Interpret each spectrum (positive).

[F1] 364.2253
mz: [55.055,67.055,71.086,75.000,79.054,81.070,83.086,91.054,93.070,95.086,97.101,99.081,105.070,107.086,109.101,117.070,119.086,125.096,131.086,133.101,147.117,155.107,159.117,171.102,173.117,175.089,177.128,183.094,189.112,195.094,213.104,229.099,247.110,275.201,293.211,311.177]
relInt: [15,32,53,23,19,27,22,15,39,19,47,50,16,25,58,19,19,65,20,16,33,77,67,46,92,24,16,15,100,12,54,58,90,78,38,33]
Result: Best ion formula, uncertain: C18H35ClNO4+. It comes off at 10.6 min.
Assigned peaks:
311.177: C18H28ClO2+ loss of 2 H2O + NH3
247.110: C12H20ClO3+
195.094: C12H16Cl+
189.112: C9H17O4+
183.094: C11H16Cl+
177.128: C12H17O+
175.089: C9H16ClO+
173.117: C9H17O3+
171.102: C9H15O3+
159.117: C12H15+
155.107: C9H15O2+
147.117: C11H15+
131.086: C10H11+
125.096: C8H13O+
119.086: C9H11+
117.070: C9H9+
109.101: C8H13+
107.086: C8H11+
105.070: C8H9+
99.081: C6H11O+
97.101: C7H13+
95.086: C7H11+
93.070: C7H9+
91.054: C7H7+
83.086: C6H11+
81.070: C6H9+
79.054: C6H7+
75.000: C3H4Cl+
71.086: C5H11+
67.055: C5H7+
55.055: C4H7+

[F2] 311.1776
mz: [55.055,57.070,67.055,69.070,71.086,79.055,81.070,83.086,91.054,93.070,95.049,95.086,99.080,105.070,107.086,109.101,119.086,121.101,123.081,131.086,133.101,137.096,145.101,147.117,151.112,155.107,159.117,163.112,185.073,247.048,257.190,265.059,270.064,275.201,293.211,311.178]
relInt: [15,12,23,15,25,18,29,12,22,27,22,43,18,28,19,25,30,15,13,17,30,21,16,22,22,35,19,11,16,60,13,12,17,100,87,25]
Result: Neutral losses: HCl to 275.201. By mass alone: 163.112 C11H15O+, 159.117 C12H15+, 155.107 C9H15O2+, 151.112 C10H15O+, 147.117 C11H15+, 145.101 C11H13+, 137.096 C9H13O+, 131.086 C10H11+, 123.081 C8H11O+, 119.086 C9H11+, 109.101 C8H13+, 107.086 C8H11+, 105.070 C8H9+, 99.080 C6H11O+, 95.086 C7H11+, 95.049 C6H7O+, 93.070 C7H9+, 91.054 C7H7+, 83.086 C6H11+, 81.070 C6H9+, 79.055 C6H7+, 71.086 C5H11+, 69.070 C5H9+, 67.055 C5H7+, 57.070 C4H9+, 55.055 C4H7+. Possible markers: 91.054 (benzyl or tropylium). It comes off at 10.6 min.

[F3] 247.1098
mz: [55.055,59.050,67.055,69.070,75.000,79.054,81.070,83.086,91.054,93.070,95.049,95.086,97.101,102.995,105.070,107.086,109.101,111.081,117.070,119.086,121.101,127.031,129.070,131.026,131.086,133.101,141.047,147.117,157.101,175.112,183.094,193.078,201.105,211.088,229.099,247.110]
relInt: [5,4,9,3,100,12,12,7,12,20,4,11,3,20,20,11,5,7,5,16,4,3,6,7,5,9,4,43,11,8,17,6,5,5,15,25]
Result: Best ion formula, uncertain: C12H20ClO3+. It comes off at 10.6 min.
Assigned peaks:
247.110: C12H20ClO3+ (precursor)
229.099: C12H18ClO2+ loss of H2O
211.088: C12H16ClO+ loss of 2 H2O
201.105: C11H18ClO+ loss of CH2O2
193.078: C12H14Cl+ loss of 3 H2O
183.094: C11H16Cl+ loss of CH2O2 + H2O
175.112: C12H15O+ loss of H5ClO2
157.101: C12H13+ loss of H7ClO3
147.117: C11H15+ loss of CH5ClO3
131.086: C10H11+
131.026: C6H8ClO+
129.070: C10H9+
119.086: C9H11+
117.070: C9H9+
111.081: C7H11O+
109.101: C8H13+
107.086: C8H11+
105.070: C8H9+
102.995: C4H4ClO+
95.086: C7H11+
93.070: C7H9+
91.054: C7H7+
83.086: C6H11+
81.070: C6H9+
79.054: C6H7+
75.000: C3H4Cl+
67.055: C5H7+
59.050: C3H7O+
55.055: C4H7+

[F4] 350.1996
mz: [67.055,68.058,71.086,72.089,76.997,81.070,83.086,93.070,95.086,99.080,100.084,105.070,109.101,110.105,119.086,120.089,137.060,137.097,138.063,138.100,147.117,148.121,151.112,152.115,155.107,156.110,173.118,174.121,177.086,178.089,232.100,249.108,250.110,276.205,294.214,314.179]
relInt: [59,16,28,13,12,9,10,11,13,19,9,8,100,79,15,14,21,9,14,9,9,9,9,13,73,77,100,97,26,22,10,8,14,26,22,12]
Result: Neutral losses: 2 H2O to 314.179. By mass alone: 173.118 C9H17O3+, 155.107 C9H15O2+, 151.112 C10H15O+, 147.117 C11H15+, 137.097 C9H13O+, 119.086 C9H11+, 109.101 C8H13+, 105.070 C8H9+, 99.080 C6H11O+, 95.086 C7H11+, 93.070 C7H9+, 83.086 C6H11+, 81.070 C6H9+, 71.086 C5H11+, 67.055 C5H7+. It comes off at 10.6 min.

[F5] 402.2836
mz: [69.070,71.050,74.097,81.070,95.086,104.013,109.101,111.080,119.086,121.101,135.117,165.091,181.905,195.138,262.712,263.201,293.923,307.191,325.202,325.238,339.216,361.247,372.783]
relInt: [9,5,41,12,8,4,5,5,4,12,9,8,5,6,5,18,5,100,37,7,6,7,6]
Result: Best ion formula, uncertain: C19H41NNaO6+. This ion alone may not settle the call. It comes off at 10.6 min.

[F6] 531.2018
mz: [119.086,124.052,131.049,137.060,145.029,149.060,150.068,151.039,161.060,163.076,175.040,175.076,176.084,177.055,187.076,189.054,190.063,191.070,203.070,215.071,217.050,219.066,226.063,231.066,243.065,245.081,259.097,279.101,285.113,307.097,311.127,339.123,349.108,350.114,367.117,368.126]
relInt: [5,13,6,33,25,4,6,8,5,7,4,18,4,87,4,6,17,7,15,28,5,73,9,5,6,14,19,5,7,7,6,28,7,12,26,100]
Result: Best ion formula, uncertain: C31H31O8+. It comes off at 10.6 min.
Assigned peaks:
368.126: C21H20O6+•
367.117: C21H19O6+
350.114: C21H18O5+•
349.108: C21H17O5+
339.123: C20H19O5+
311.127: C19H19O4+
307.097: C19H15O4+
285.113: C17H17O4+
279.101: C18H15O3+
259.097: C15H15O4+
245.081: C14H13O4+
243.065: C14H11O4+
231.066: C13H11O4+
219.066: C12H11O4+
217.050: C12H9O4+
215.071: C13H11O3+
203.070: C12H11O3+
191.070: C11H11O3+
190.063: C11H10O3+•
189.054: C11H9O3+
187.076: C12H11O2+
177.055: C10H9O3+
175.076: C11H11O2+
163.076: C10H11O2+
161.060: C10H9O2+
151.039: C8H7O3+
145.029: C9H5O2+
137.060: C8H9O2+
131.049: C9H7O+
124.052: C7H8O2+•
119.086: C9H11+

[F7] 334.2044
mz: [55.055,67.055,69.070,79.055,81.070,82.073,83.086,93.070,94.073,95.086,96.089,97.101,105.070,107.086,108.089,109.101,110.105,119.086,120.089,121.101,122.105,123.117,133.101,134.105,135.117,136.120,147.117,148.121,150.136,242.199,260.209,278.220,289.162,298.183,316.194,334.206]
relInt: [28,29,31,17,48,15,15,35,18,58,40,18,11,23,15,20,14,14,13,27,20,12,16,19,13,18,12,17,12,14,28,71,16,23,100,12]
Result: Neutral losses: H2O to 316.194, 2 H2O to 298.183. By mass alone: 147.117 C11H15+, 123.117 C9H15+, 119.086 C9H11+, 109.101 C8H13+, 107.086 C8H11+, 105.070 C8H9+, 97.101 C7H13+, 95.086 C7H11+, 93.070 C7H9+, 83.086 C6H11+, 81.070 C6H9+, 79.055 C6H7+, 69.070 C5H9+, 67.055 C5H7+, 55.055 C4H7+. It comes off at 10.7 min.

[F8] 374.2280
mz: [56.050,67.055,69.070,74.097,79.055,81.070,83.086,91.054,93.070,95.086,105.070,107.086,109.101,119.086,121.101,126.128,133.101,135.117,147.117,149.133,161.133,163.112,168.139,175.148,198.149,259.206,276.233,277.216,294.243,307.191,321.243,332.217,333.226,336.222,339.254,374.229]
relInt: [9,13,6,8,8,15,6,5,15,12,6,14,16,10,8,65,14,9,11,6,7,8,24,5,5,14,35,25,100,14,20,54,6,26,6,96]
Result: Neutral losses: C2H2O to 332.217. By mass alone: 168.139 C10H18NO+, 163.112 C11H15O+, 161.133 C12H17+, 149.133 C11H17+, 147.117 C11H15+, 126.128 C8H16N+, 119.086 C9H11+, 109.101 C8H13+, 107.086 C8H11+, 105.070 C8H9+, 95.086 C7H11+, 93.070 C7H9+, 91.054 C7H7+, 83.086 C6H11+, 81.070 C6H9+, 79.055 C6H7+, 74.097 C4H12N+, 69.070 C5H9+, 67.055 C5H7+, 56.050 C3H6N+. It comes off at 10.7 min.

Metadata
Instrument: Q Exactive
Sample metadata: material: Pickles; method: reverse phase C18, positive ESI, Q Exactive; extract: methanol-water 1:1
Study: Burger ingredients common human diet
Tags: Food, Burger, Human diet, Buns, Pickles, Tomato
